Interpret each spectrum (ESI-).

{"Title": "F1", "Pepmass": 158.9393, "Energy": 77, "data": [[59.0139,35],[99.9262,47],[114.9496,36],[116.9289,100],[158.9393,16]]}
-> Likely inorganic or metal-containing ion. (p = 0.80). Elutes at 9.4 min.

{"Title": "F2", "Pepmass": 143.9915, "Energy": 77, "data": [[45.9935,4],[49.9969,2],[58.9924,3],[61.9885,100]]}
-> Reads as salt cluster ion (C2H3NO5Na-). A better scan would help confirm this. (p = 0.95). Elutes at 9.4 min.

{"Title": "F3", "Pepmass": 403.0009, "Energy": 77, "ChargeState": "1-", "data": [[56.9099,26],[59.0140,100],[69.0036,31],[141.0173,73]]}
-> Reads as salt cluster ion (C10H15O10Na3K-). A better scan would help confirm this. (p = 0.94). Elutes at 9.4 min.

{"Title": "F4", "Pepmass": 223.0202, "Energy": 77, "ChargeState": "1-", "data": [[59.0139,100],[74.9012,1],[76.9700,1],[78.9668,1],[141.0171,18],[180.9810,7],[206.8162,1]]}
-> Reads as salt cluster ion (C6H9O6Na2-). (p = 0.97). Elutes at 9.3 min.

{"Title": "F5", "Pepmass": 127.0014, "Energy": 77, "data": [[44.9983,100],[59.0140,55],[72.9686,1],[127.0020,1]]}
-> Reads as salt cluster ion (C3H4O4Na-). A better scan would help confirm this. (p = 0.95). Elutes at 9.4 min.

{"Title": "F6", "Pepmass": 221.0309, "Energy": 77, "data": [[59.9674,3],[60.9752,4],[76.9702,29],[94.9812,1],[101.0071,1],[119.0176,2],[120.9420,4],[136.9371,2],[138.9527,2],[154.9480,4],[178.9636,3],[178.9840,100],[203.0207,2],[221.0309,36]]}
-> Likely inorganic or metal-containing ion. (p = 0.80). Elutes at 9.4 min.

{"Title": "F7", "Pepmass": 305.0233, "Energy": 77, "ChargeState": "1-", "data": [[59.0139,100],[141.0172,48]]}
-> Reads as salt cluster ion (C8H12O8Na3-). (p = 0.97). Elutes at 9.4 min.

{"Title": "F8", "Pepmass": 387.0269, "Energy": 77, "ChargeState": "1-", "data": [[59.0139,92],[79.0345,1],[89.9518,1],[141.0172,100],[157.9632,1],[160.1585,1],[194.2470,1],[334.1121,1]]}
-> Reads as salt cluster ion (C10H15O10Na4-). (p = 0.95). Elutes at 9.4 min.

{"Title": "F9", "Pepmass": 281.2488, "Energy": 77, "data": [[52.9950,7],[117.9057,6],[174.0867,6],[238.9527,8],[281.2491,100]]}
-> Composition C18H33O2-; not identified further. Elutes at 9.4 min.

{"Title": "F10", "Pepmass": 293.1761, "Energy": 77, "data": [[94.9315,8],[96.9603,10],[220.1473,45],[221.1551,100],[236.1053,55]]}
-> Ranked ion formulas (unconfirmed): C17H25O4-, score 0.87. The first would be C15H22O2 as [M+CH3COO]-. Elutes at 9.4 min.

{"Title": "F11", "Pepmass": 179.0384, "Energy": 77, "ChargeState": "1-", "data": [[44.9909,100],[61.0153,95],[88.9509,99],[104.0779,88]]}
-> Best ion formula, uncertain: C6H11O4S-. A better scan would help confirm this. Much of the strong signal is not assigned to this ion. Elutes at 9.4 min.

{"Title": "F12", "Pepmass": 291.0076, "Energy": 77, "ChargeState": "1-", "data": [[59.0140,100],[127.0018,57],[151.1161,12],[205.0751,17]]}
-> Composition C7H14Cl2N2O4P-; not identified further. Elutes at 9.4 min.

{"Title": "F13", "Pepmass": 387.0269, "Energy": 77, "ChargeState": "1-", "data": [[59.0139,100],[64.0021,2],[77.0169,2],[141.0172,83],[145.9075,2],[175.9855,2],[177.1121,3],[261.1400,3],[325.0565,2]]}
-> Reads as salt cluster ion (C10H15O10Na4-). (p = 0.95). Elutes at 9.4 min.

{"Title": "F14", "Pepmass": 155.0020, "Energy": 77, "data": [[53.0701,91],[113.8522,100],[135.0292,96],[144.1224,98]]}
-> Best ion formula, uncertain: C3H7O5S-. A better scan would help confirm this. Much of the strong signal is not assigned to this ion. Elutes at 9.4 min.

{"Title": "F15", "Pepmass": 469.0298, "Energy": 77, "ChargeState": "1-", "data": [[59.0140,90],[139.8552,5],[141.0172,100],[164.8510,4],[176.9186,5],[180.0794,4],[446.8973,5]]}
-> Reads as salt cluster ion (C12H18O12Na5-). A better scan would help confirm this. (p = 0.71). Elutes at 9.4 min.

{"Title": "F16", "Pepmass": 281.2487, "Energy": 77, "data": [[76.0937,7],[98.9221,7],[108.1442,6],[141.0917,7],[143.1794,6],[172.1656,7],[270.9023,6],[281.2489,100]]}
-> Ion C18H33O2-, likely [M-H]- of C18H34O2; structure open. Elutes at 9.3 min.

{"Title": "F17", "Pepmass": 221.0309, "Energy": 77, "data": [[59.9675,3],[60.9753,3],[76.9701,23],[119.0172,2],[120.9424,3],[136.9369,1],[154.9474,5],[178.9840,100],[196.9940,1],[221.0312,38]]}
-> Likely inorganic or metal-containing ion. (p = 0.80). Elutes at 9.3 min.

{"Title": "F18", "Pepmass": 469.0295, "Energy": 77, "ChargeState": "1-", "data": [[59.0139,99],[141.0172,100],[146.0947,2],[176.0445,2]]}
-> Reads as salt cluster ion (C12H18O12Na5-). A better scan would help confirm this. (p = 0.71). Elutes at 9.4 min.

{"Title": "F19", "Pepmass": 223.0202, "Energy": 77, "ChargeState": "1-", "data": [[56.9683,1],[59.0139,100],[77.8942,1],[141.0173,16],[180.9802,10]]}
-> Reads as salt cluster ion (C6H9O6Na2-). (p = 0.97). Elutes at 9.4 min.

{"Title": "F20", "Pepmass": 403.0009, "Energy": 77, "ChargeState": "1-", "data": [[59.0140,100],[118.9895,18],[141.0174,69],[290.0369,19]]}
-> Reads as salt cluster ion (C10H15O10Na3K-). A better scan would help confirm this. (p = 0.94). Elutes at 9.3 min.

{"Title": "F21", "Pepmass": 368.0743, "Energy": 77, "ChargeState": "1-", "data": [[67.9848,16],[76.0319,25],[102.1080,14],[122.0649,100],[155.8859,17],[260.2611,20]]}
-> Ranked ion formulas (unconfirmed): C15H18N3O4S2-, score 0.48. Elutes at 9.3 min.

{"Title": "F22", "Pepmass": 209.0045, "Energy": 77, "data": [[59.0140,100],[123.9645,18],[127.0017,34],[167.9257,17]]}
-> Reads as salt cluster ion (C5H7O6Na2-). A better scan would help confirm this. (p = 0.94). Elutes at 9.4 min.

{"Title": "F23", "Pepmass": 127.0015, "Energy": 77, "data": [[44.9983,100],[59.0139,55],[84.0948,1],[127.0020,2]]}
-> Reads as salt cluster ion (C3H4O4Na-). A better scan would help confirm this. (p = 0.95). Elutes at 9.4 min.

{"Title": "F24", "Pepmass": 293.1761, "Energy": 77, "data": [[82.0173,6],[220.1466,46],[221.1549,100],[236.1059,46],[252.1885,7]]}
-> Ranked ion formulas (unconfirmed): C17H25O4-, score 0.89. Elutes at 9.3 min.

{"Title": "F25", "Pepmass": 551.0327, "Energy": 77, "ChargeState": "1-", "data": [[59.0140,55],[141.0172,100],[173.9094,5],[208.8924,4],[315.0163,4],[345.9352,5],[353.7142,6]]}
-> Reads as salt cluster ion (C14H21O14Na6-). A better scan would help confirm this. (p = 0.92). Elutes at 9.4 min.

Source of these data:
Organism or sample type: Escherichia coli
Acquired on: Thermo Orbitrap Exploris 240
Preparation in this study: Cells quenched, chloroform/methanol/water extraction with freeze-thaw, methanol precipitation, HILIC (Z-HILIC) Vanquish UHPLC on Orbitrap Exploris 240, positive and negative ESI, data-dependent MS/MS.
Treatment: untreated growth control
Material: bacterial cell pellet
Strain: clinical isolate
Time: 2 h
This injection: sample source: E coli bacteria medium supernatant
Dataset: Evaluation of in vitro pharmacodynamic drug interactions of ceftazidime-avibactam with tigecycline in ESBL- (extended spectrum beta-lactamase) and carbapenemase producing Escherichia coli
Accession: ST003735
